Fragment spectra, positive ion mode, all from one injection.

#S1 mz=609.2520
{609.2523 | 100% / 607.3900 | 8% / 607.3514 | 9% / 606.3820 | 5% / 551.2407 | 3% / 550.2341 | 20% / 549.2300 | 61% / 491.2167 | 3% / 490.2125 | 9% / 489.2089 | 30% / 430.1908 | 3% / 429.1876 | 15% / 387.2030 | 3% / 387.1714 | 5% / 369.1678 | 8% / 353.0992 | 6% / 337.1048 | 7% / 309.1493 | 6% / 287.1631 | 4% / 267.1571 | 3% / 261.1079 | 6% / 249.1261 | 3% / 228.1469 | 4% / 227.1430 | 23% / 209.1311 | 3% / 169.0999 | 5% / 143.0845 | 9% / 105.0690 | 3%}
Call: C28H42NaO13+; most likely C28H42O13 as [M+Na]+. No structure assigned. A better scan would help confirm this. Confidence 0.90. Eluted at 5.2 min.
Peaks: 261.1079 C13H18NaO4+; 369.1678 C20H26NaO5+; 429.1876 C22H30NaO7+; 549.2300 C26H38NaO11+ (loss of C2H4O2); 551.2407 C26H40NaO11+ (loss of C2H2O2); 609.2523 C28H42NaO13+ (precursor)

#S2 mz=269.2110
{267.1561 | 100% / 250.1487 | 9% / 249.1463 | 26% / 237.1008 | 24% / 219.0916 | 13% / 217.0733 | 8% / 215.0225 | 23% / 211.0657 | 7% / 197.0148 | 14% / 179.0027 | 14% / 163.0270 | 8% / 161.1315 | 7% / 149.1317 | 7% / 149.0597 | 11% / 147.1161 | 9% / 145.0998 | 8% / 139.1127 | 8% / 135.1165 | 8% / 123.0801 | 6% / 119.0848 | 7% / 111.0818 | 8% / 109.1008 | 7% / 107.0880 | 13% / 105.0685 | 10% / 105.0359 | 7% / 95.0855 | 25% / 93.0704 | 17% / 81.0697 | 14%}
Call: Tentative composition C16H29O3+. Much of the strong signal is not assigned to this ion. Eluted at 5.1 min.

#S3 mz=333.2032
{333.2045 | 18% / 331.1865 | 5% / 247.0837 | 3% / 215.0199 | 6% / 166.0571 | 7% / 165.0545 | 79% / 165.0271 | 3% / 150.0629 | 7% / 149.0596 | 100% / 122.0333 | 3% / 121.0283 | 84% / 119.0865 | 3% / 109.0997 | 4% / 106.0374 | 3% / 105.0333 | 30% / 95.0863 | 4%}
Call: Tentative composition C20H29O4+. A better scan would help confirm this. Confidence 0.79. Eluted at 5.1 min.
Peaks: 105.0333 C7H5O+; 109.0997 C8H13+; 121.0283 C7H5O2+; 149.0596 C9H9O2+; 165.0545 C9H9O3+; 333.2045 C20H29O4+ (precursor)

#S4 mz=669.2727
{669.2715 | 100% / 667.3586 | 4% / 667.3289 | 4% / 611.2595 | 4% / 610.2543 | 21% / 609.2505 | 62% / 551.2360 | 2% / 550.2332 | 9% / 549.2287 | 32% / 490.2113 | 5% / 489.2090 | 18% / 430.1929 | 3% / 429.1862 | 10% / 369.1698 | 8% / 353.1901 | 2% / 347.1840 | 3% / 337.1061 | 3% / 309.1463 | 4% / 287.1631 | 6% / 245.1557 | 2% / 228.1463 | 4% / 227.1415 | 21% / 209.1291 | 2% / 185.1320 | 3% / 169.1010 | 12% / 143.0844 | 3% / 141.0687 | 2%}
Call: Tentative composition C30H46NaO15+. A better scan would help confirm this. Confidence 0.73. Eluted at 5.3 min.
Peaks: 169.1010 C13H13+; 369.1698 C20H26NaO5+; 429.1862 C22H30NaO7+; 489.2090 C24H34NaO9+; 609.2505 C28H42NaO13+ (loss of C2H4O2); 669.2715 C30H46NaO15+ (precursor)

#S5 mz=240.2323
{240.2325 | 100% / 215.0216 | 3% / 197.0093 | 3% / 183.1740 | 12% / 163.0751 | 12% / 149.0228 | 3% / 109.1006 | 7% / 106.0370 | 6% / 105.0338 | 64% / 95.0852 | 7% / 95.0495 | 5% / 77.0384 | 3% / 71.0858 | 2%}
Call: Tentative composition C15H30NO+. Eluted at 5.1 min.

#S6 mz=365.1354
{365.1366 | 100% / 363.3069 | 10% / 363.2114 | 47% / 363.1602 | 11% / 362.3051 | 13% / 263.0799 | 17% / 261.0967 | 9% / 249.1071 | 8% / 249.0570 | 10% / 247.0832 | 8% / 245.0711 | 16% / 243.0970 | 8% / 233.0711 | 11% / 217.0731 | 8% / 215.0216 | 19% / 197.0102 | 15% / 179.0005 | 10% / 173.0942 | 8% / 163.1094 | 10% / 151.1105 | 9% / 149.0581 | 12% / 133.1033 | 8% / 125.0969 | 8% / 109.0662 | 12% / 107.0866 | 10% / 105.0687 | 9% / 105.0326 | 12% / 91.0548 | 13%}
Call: Tentative composition C20H22NaO5+. This ion alone may not settle the call. Eluted at 5.2 min.

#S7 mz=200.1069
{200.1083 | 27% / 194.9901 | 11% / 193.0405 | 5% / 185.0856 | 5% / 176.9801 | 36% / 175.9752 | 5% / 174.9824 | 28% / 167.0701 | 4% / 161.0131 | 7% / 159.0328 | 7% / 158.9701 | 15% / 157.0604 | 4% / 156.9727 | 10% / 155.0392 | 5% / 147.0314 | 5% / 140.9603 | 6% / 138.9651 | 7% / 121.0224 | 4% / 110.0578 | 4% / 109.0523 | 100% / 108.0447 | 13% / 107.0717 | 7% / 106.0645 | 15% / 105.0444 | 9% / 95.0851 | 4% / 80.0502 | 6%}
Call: C13H14NO+; most likely C13H13NO as [M+H]+. No structure assigned. Class: Benzene and substituted derivatives. A better scan would help confirm this. Confidence 0.79. Eluted at 5.1 min.
Peaks: 80.0502 C5H6N+; 95.0851 C7H11+; 106.0645 C7H8N+ (loss of C6H6O); 108.0447 C6H6NO+ (loss of C7H8); 200.1083 C13H14NO+ (precursor)

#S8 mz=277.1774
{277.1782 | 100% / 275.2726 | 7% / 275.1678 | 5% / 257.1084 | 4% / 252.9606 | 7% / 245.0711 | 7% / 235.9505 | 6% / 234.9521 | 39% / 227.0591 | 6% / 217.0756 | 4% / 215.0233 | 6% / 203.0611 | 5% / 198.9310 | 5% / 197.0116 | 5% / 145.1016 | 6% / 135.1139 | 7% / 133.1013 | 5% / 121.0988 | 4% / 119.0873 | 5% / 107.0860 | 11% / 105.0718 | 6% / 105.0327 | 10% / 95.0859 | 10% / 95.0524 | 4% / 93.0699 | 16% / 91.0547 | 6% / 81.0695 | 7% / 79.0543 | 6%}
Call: Tentative composition C17H25O3+. A better scan would help confirm this. Eluted at 5.2 min.

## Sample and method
Sample origin: Homo sapiens
Mass spectrometer: impact
Preparation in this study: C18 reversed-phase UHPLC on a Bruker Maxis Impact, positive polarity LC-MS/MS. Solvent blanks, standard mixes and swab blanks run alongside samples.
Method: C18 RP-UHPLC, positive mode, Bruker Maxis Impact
Material: Urine
Dataset: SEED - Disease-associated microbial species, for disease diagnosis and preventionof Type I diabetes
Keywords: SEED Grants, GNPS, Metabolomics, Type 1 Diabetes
